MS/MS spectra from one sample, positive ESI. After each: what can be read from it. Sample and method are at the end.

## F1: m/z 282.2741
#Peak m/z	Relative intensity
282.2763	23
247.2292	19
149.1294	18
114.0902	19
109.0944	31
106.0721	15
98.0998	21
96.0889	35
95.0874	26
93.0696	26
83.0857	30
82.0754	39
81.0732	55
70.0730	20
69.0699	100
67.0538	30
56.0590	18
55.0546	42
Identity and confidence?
Fragments with one fitting formula: 69.0699 C5H9+, 55.0546 C4H7+. Eluted at 8.3 min.

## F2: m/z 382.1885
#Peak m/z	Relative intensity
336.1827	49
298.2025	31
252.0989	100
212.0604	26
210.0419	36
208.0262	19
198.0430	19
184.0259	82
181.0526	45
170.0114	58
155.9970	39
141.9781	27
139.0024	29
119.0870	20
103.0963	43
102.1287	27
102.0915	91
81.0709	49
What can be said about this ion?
Losses from the precursor: CH2O2 to 336.1827. Fragments with one fitting formula: 119.0870 C9H11+, 102.1287 C6H16N+, 81.0709 C6H9+. Eluted at 8.3 min.

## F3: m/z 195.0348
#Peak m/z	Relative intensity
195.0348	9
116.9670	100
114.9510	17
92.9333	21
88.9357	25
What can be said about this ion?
Likely inorganic or metal-containing ion. Eluted at 8.2 min.

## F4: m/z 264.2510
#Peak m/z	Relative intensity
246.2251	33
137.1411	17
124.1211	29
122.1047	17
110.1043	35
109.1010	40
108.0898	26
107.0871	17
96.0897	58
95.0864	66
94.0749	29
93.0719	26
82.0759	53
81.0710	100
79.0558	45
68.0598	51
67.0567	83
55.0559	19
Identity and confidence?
No confident match or formula. Eluted at 8.3 min.

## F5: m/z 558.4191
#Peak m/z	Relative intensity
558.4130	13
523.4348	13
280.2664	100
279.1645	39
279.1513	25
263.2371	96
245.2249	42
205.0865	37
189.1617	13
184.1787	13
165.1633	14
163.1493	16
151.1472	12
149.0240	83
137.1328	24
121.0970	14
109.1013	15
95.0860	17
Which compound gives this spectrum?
Fragments with one fitting formula: 163.1493 C12H19+, 137.1328 C10H17+, 121.0970 C4H13N2O2+, 109.1013 C8H13+, 95.0860 C7H11+. Eluted at 8.3 min.

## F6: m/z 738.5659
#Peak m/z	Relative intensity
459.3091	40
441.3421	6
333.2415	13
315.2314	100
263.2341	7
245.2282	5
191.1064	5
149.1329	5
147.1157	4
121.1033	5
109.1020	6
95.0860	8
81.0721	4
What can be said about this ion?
Fragments with one fitting formula: 109.1020 C8H13+, 95.0860 C7H11+. Eluted at 8.3 min.

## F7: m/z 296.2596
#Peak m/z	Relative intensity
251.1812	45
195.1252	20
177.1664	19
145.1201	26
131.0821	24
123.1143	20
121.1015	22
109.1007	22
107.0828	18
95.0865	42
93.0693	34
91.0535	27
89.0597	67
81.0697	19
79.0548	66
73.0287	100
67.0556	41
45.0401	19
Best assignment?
Best ion formula, uncertain: C18H34NO2+. Eluted at 8.2 min.
Peak formulas, by exact mass: m/z 121.1015 C9H13+ | m/z 109.1007 C8H13+ | m/z 95.0865 C7H11+ | m/z 93.0693 C7H9+ | m/z 91.0535 C7H7+ | m/z 81.0697 C6H9+ | m/z 79.0548 C6H7+ | m/z 73.0287 C3H5O2+ | m/z 67.0556 C5H7+

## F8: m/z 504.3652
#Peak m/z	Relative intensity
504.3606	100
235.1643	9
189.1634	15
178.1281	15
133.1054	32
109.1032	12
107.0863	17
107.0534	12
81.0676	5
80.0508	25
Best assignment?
Fragments with one fitting formula: 107.0863 C8H11+, 80.0508 C5H6N+. Eluted at 8.2 min.

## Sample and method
Source given for the study: unidentified soil organisms
MS platform: TripleTOF 5600
Material: soil
Method: positive mode, TripleTOF 5600
Data set: Nitrogen deposition soil samples
Tags: untargeted soil metabolomics
Repository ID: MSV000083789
